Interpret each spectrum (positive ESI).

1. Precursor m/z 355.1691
LARGE: 293.133 [C10H18N6NaO3+ (loss of C2H6O2)]
SMALL: 185.054 217.080 249.107 [C8H14N6NaO2+] 261.107 263.122 [C9H16N6NaO2+ (loss of C3H8O3)] 294.135 325.159 [C11H22N6NaO4+ (loss of CH2O)] 355.169 [C12H24N6NaO5+ (precursor)]
Best ion formula, uncertain: C12H24N6NaO5+. Confidence 0.67. It comes off at 3.3 min.
Candidates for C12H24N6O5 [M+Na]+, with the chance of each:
- 20% COCN(COC)c1nc(NCO)nc(N(COC)COC)n1
- 15% COCNc1nc(N(CO)COC)nc(N(COC)COC)n1
- 65% other

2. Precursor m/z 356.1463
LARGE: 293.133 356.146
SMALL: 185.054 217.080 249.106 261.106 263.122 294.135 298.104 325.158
Composition C18H23NNaO5+; not identified further. This ion alone may not settle the call. Some main peaks are unassigned, so the spectrum may be mixed. It comes off at 3.3 min.

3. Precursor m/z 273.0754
LARGE: 255.065 [C15H11O4+ (loss of H2O)] 273.074 [C15H13O5+ (precursor)]
SMALL: 151.039 163.073 199.075 [C13H11O2+ (loss of C2H2O3)] 227.035 227.070 [C14H11O3+ (loss of CH2O2)] 227.087 231.029 [C12H7O5+ (loss of C3H6)] 241.086 245.044 [C13H9O5+ (loss of C2H4)] 255.030 256.068 257.069
Likely formula C15H12O5 ([M+H]+, ion C15H13O5+). Confidence 0.89. It comes off at 3.2 min.

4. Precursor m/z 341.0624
LARGE: 217.010 [C9H6NaO5+] 341.062 [C16H14NaO7+ (precursor)]
SMALL: 173.021 [C8H6NaO3+] 175.000 191.031 [C8H8NaO4+] 217.080 218.014 249.106 259.059 [C14H11O5+ (loss of C2H3NaO2)] 279.117 301.069 323.052
[M+Na]+ of C16H14O7, probably SEK-4b, Cc1cc(O)cc2c1C(=O)CC(O)(Cc1cc(O)cc(=O)o1)O2. Confidence 0.79. It comes off at 3.3 min.
Candidates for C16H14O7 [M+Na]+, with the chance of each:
- 79% SEK-4b, Cc1cc(O)cc2c1C(=O)CC(O)(Cc1cc(O)cc(=O)o1)O2
- 21% other

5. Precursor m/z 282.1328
LARGE: 69.070 [C5H9+] 97.101 [C7H13+] 111.080 [C7H11O+] 177.088 178.086 [C10H12NO2+] 183.065 [C9H11O4+ (loss of C5H9NO)] 188.055 [C7H10NO5+ (loss of C7H10)] 193.049 [C10H9O4+ (loss of C4H11NO)] 204.102 [C12H14NO2+ (loss of C2H6O3)] 220.096 [C12H14NO3+ (loss of C2H6O2)] 222.112 [C12H16NO3+ (loss of C2H4O2)] 238.107 [C12H16NO4+ (loss of C2H4O)] 245.081 258.091
Likely formula C14H19NO5 ([M+H]+, ion C14H20NO5+). Confidence 0.86. It comes off at 3.3 min.

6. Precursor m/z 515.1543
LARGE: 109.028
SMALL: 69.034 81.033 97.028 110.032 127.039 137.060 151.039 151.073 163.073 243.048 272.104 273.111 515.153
By mass alone: 137.060 C8H9O2+, 127.039 C6H7O3+, 109.028 C6H5O2+, 97.028 C5H5O2+, 81.033 C5H5O+. It comes off at 3.4 min.

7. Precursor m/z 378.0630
LARGE: 270.076 [C15H12NO4+] 271.083 [C15H13NO4+•] 274.053 [C14H12NO3S+] 298.070 [C16H12NO5+ (loss of CH4O2S)] 300.032 [C15H10NO4S+ (loss of C2H6O3)] 318.042 [C15H12NO5S+ (loss of C2H4O2)]
SMALL: 246.058 [C13H12NO2S+] 275.058 292.063 [C14H14NO4S+ (loss of C3H2O3)] 296.091 [C17H14NO4+ (loss of H2O3S)] 301.035 319.045 359.146 378.063 [C17H16NO7S+ (precursor)]
Best ion formula, uncertain: C17H16NO7S+. Confidence 0.56. It comes off at 3.4 min.

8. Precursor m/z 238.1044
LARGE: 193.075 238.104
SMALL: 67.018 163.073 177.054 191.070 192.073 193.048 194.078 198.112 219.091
Best ion formula, uncertain: C10H17NNaO4+. This ion alone may not settle the call. It comes off at 3.4 min.

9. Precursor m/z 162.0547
LARGE: 162.055 [C9H8NO2+ (precursor)]
SMALL: 55.029 89.060 105.070 116.966 117.070 120.044 [C7H6NO+ (loss of C2H2O)] 120.081 135.080 138.034 139.982 140.030 144.044 [C9H6NO+ (loss of H2O)] 145.065
Best ion formula, uncertain: C9H8NO2+. Confidence 0.81. It comes off at 3.3 min.

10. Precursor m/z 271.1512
LARGE: 165.088 [C8H14NaO2+] 195.099 [C9H16NaO3+ (loss of C3H8O2)]
SMALL: 158.117 163.072 166.092 177.088 209.114 [C10H18NaO3+ (loss of C2H6O2)] 241.140 [C11H22NaO4+ (loss of CH2O)] 243.065 255.065 271.152 [C12H24NaO5+ (precursor)]
Best ion formula, uncertain: C12H24NaO5+. This ion alone may not settle the call. Confidence 0.76. It comes off at 3.3 min.

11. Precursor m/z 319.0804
LARGE: 151.039 [C8H7O3+] 259.060 [C14H11O5+ (loss of C2H4O2)] 301.070 [C16H13O6+ (loss of H2O)]
SMALL: 111.007 [C5H3O3+ (*c1cc(O)cc(=O)o1)] 127.039 [C6H7O3+ (*Cc1cc(O)cc(=O)o1)] 153.018 [C7H5O4+] 159.091 163.072 191.070 [C11H11O3+] 193.049 [C10H9O4+ (*C1(O)CC(=O)c2c(C)cc(O)cc2O1)] 195.028 [C9H7O5+] 260.063 273.075 [C15H13O5+ (loss of CH2O2)] 301.153
[M+H]+ of C16H14O7, probably SEK-4b, Cc1cc(O)cc2c1C(=O)CC(O)(Cc1cc(O)cc(=O)o1)O2. Confidence 0.84. It comes off at 3.3 min.
Candidates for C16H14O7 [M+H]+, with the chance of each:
- 84% SEK-4b, Cc1cc(O)cc2c1C(=O)CC(O)(Cc1cc(O)cc(=O)o1)O2
- 3% CC1(O)CC(=O)c2c(Cc3cc(O)cc(=O)o3)cc(O)cc2O1
- 13% other

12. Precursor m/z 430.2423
LARGE: 123.117 [C9H15+] 159.065 [C7H11O4+ (*CCOC(=O)CCC(=O)OC)] 216.123 [C10H18NO4+] 430.242 [C21H36NO8+ (precursor)]
SMALL: 81.070 [C6H9+] 84.081 [C5H10N+ tetrahydropyridinium (piperidine type)] 99.044 [C5H7O2+] 102.091 [C5H12NO+] 115.039 [C5H7O3+ (*C(=O)CCC(=O)OC)] 176.091 [C7H14NO4+] 217.126 242.138 [C12H20NO4+]
[M+H]+ of C21H35NO8, probably COC(=O)CCC(=O)OCCN1C(C)(C)CC(OC(=O)CCC(=O)OC)CC1(C)C. Likely class: Carboxylic acids and derivatives. Confidence 0.78. It comes off at 3.4 min.
Candidates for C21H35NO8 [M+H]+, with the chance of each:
- 78% COC(=O)CCC(=O)OCCN1C(C)(C)CC(OC(=O)CCC(=O)OC)CC1(C)C
- 22% other

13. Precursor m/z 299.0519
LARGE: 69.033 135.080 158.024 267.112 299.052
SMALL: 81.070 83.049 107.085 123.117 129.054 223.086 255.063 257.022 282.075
Likely formula C14H12O6 ([M+Na]+, ion C14H12NaO6+). It comes off at 3.2 min.

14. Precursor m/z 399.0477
LARGE: 339.026 [C13H14Cl2N2NaO3+ (loss of C2H4O2)] 399.047 [C15H18Cl2N2NaO5+ (precursor)]
SMALL: 95.085 151.039 225.005 263.058 273.074 299.099 303.028 340.029 353.054 357.026 363.097 381.107
Best ion formula, uncertain: C15H18Cl2N2NaO5+. This ion alone may not settle the call. Confidence 0.72. It comes off at 3.3 min.

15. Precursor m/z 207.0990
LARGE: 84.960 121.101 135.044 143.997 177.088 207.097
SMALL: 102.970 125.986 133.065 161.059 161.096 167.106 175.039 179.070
Mass differences fit CH2O to 177.088. By mass alone: 121.101 C9H13+. It comes off at 3.3 min.

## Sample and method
Sample origin: Alternaria
Instrument: Q Exactive
Study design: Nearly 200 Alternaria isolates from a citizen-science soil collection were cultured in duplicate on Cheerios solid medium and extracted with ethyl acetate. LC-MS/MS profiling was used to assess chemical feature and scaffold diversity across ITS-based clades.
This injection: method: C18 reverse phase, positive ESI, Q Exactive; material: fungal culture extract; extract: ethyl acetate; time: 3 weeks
Data set: Chemical and Genetic Fungal Diversity
Keywords: LCMS, ALTERNARIA
MassIVE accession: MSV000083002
